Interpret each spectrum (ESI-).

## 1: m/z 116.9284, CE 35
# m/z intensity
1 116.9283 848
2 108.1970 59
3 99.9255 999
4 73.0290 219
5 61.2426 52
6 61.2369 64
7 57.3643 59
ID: Likely inorganic or metal-containing ion. A better scan would help confirm this. (p = 0.78). Elutes at 13.0 min.

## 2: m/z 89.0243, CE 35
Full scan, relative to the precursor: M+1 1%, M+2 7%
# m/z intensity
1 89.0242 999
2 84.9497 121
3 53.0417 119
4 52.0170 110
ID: Composition C3H5O3-; not identified further. A better scan would help confirm this. Elutes at 13.0 min.

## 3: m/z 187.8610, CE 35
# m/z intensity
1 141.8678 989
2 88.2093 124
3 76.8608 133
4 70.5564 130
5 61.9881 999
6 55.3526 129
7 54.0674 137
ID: Likely inorganic or metal-containing ion. A better scan would help confirm this. (p = 0.78). Elutes at 13.0 min.

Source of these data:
Organism or sample type: Vibrio cholerae
Instrument: Thermo Fusion Orbitrap
Sample: material: bacterial cells; method: rp neg; strain: N16961 background
Dataset: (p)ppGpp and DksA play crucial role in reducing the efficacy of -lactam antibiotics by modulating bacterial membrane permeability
